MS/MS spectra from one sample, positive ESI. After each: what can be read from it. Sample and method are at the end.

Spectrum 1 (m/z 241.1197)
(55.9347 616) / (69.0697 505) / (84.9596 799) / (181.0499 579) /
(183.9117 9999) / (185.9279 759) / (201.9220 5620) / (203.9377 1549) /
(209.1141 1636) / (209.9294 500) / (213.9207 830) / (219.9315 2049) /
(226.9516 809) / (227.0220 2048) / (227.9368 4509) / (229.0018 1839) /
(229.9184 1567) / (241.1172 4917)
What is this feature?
Likely inorganic or metal-containing ion. Eluted at 749 s.

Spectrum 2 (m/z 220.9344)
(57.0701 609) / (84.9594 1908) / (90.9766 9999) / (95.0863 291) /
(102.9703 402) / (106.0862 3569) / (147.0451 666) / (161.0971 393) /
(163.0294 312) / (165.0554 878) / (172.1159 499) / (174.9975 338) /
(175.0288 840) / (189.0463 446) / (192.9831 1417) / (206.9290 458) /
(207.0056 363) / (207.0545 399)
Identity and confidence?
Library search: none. No confident formula. Eluted at 857 s.

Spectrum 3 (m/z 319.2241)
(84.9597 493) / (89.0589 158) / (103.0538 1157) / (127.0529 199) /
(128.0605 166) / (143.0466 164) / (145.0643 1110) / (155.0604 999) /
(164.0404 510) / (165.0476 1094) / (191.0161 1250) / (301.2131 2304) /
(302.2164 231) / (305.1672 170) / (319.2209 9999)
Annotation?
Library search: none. No confident formula. Neutral losses: H2O to 301.2131. Eluted at 885 s.

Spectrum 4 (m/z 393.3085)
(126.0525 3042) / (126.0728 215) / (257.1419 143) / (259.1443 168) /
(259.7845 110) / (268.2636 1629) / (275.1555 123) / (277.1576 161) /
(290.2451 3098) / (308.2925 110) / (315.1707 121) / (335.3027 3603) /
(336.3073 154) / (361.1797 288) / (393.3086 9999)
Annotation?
Likely Myristamidopropyl betaine, CCCCCCCCCCCCCC(=O)NCCC[N+](C)(C)CC(=O)[O-] or a close isomer (C21H42N2O3, [M+Na]+). Likely class: Carboxylic acids and derivatives. Eluted at 875 s.
Candidates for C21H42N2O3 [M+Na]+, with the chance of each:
- Myristamidopropyl betaine, CCCCCCCCCCCCCC(=O)NCCC[N+](C)(C)CC(=O)[O-], p=0.74
- not listed, p=0.26
Annotated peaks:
- 126.0525 C4H9NNaO2+
- 268.2636 C17H34NO+
- 290.2451 C17H33NNaO+
- 335.3027 C19H40N2NaO+
- 393.3086 precursor

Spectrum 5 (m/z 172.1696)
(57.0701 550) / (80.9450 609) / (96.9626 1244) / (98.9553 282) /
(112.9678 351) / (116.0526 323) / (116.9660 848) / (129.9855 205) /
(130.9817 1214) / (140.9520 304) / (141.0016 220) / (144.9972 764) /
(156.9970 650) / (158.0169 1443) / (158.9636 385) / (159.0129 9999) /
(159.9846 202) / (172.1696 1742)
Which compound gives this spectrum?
The ion is C10H22NO+. This scan alone may not settle the call. Much of the strong signal is not assigned to this ion. Eluted at 766 s.

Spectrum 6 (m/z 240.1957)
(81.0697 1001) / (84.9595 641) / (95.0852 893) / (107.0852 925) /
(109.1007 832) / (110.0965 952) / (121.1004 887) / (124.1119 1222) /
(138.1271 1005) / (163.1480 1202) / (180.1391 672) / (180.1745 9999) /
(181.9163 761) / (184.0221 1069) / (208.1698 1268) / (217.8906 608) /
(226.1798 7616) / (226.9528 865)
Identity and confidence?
C14H26NO2+; most likely C14H25NO2 as [M+H]+. No structure assigned. Eluted at 700 s.
Annotated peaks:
- 81.0697 C6H9+
- 95.0852 C7H11+
- 107.0852 C8H11+
- 109.1007 C8H13+
- 110.0965 C7H12N+
- 121.1004 C9H13+
- 124.1119 C8H14N+
- 138.1271 C9H16N+
- 163.1480 C12H19+
- 180.1391 C11H18NO+
- 180.1745 C12H22N+
- 208.1698 C13H22NO+
- 226.1798 C13H24NO2+

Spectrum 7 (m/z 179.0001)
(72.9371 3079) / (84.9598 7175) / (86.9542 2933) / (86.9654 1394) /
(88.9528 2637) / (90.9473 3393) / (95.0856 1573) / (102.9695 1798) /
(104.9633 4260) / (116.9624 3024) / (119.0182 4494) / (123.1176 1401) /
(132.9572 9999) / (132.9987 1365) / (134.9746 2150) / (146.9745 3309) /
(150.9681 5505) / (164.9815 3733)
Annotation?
Likely inorganic or metal-containing ion. Eluted at 845 s.

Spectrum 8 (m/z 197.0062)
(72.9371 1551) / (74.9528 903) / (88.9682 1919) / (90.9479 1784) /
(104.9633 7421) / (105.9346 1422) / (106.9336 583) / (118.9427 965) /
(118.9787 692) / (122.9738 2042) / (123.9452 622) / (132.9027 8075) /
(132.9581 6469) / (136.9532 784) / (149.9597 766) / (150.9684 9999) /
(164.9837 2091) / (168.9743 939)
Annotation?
Likely inorganic or metal-containing ion. Eluted at 864 s.

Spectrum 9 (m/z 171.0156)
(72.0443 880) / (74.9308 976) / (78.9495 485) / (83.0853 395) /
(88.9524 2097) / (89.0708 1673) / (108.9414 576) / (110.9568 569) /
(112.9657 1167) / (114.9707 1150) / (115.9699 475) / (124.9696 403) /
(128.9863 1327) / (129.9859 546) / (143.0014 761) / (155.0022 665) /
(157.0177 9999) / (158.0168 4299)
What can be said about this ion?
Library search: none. No confident formula. Eluted at 708 s.

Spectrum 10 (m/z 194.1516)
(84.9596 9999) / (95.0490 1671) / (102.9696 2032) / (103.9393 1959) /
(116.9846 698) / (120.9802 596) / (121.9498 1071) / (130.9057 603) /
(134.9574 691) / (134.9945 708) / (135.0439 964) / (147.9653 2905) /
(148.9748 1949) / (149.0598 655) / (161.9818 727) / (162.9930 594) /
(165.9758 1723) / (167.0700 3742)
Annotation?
The ion is C10H21NNaO+. Another ion of the same compound would help confirm this. Much of the strong signal is not assigned to this ion. Eluted at 766 s.

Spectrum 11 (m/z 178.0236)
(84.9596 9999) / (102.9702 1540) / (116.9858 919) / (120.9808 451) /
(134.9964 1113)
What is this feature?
Likely inorganic or metal-containing ion. Eluted at 736 s.

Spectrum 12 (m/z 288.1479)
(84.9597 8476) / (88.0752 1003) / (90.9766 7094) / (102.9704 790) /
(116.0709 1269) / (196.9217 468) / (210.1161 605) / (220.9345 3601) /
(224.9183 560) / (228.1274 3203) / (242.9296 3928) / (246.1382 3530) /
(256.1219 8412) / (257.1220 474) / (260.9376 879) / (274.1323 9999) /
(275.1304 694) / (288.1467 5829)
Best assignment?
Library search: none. No confident formula. Neutral losses: CH4O to 256.1219, C2H2O to 246.1382, C2H4O2 to 228.1274. Eluted at 764 s.

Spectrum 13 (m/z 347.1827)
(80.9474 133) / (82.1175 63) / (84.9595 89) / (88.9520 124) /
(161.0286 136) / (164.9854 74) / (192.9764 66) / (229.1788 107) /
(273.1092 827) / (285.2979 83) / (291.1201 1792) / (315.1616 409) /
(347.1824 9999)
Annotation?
C18H28NaO5+; most likely C18H28O5 as [M+Na]+. No structure assigned. Eluted at 803 s.
Annotated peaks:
- 229.1788 C13H25O3+
- 273.1092 C14H18NaO4+
- 291.1201 C14H20NaO5+
- 347.1824 precursor

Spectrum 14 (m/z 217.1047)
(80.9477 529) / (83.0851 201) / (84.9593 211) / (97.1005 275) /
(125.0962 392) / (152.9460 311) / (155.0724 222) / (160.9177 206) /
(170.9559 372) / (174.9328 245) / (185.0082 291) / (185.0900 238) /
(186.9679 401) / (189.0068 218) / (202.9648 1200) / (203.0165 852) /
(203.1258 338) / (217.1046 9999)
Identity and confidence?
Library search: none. No confident formula. Eluted at 818 s.

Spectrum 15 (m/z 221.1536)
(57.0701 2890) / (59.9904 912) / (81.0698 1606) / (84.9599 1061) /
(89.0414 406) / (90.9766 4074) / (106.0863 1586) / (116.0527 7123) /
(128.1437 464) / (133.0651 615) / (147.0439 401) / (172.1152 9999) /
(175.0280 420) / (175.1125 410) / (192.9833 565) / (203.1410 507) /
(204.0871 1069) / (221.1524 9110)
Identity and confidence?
Best ion formula, uncertain: C14H21O2+. Much of the strong signal is not assigned to this ion. Eluted at 849 s.

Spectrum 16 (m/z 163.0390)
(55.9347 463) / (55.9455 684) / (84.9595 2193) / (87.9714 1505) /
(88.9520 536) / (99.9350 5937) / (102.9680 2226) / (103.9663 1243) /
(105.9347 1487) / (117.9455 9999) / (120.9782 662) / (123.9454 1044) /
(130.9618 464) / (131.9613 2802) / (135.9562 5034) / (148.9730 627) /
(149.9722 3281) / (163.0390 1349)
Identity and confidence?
Likely inorganic or metal-containing ion. Eluted at 797 s.

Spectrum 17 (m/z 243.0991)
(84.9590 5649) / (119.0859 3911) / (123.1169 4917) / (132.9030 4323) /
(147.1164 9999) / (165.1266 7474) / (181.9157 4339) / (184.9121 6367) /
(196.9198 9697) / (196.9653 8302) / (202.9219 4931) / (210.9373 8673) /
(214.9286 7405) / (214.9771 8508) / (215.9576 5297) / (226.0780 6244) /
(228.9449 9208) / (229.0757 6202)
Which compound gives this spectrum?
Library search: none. No confident formula. Eluted at 765 s.

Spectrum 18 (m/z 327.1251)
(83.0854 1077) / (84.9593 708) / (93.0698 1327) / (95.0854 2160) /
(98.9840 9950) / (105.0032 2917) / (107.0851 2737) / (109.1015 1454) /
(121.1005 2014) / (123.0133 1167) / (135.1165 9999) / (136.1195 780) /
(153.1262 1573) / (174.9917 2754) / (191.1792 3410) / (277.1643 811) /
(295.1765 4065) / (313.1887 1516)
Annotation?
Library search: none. No confident formula. Eluted at 810 s.

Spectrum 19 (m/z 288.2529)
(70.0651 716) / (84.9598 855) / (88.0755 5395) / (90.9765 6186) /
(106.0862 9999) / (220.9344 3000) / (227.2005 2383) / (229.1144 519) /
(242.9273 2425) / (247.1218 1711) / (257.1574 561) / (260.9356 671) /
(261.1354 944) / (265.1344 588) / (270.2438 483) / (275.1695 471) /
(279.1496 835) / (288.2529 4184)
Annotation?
Best ion formula, uncertain: C16H34NO3+. This spectrum alone may not be enough to confirm it. Eluted at 840 s.
Annotated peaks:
- 70.0651 C4H8N+
- 88.0755 C4H10NO+
- 106.0862 C4H12NO2+
- 227.2005 C14H27O2+
- 288.2529 precursor

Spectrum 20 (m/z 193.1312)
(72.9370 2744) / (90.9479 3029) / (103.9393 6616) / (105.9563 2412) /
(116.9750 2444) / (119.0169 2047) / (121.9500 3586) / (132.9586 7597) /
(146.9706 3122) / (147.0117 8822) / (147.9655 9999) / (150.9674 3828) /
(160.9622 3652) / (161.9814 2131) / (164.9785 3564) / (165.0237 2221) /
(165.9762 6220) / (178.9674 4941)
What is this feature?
Likely inorganic or metal-containing ion. Eluted at 730 s.

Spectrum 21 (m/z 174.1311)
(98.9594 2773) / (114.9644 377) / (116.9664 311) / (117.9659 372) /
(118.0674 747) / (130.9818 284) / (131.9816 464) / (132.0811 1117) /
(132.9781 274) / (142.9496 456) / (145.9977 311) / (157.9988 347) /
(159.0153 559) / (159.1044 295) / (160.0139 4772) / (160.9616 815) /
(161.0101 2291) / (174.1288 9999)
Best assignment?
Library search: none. No confident formula. Neutral losses: C4H8 to 118.0674. Eluted at 791 s.

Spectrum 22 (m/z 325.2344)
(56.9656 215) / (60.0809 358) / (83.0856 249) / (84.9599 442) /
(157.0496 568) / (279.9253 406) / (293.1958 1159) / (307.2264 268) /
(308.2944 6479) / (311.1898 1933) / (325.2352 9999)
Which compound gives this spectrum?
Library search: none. No confident formula. Eluted at 882 s.

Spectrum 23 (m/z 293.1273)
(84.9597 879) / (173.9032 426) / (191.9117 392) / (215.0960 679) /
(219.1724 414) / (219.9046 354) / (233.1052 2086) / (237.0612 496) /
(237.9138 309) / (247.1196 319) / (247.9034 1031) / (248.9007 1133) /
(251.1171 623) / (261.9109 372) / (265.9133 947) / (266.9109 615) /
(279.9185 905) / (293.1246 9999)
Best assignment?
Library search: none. No confident formula. Neutral losses: C2H2O to 251.1171, C2H4O2 to 233.1052. Eluted at 797 s.

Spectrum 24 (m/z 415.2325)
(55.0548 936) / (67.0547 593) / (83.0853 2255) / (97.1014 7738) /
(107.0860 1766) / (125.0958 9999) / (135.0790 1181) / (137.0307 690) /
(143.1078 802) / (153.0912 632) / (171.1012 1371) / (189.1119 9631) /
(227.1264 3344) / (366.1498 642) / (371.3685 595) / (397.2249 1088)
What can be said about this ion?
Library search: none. Candidate ion formulas, none certain: C21H35O8+ (55% of fragment height). The first would be C21H34O8 as [M+H]+. Under C21H35O8+: main product ions: 189.1119 C9H17O4+, 171.1012 C9H15O3+, 153.0912 C9H13O2+, 125.0958 C8H13O+, 107.0860 C8H11+, 97.1014 C7H13+, 83.0853 C6H11+, 67.0547 C5H7+, 55.0548 C4H7+. Eluted at 720 s.

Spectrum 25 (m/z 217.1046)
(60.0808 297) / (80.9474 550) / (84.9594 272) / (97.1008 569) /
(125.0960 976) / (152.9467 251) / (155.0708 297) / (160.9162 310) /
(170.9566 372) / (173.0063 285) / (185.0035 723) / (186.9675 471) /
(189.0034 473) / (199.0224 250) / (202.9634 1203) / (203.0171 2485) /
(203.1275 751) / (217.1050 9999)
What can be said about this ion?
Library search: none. No confident formula. Eluted at 734 s.

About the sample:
Sample origin: Mus musculus
MS platform: Q Exactive HF
Material: pancreatic islets
Dataset: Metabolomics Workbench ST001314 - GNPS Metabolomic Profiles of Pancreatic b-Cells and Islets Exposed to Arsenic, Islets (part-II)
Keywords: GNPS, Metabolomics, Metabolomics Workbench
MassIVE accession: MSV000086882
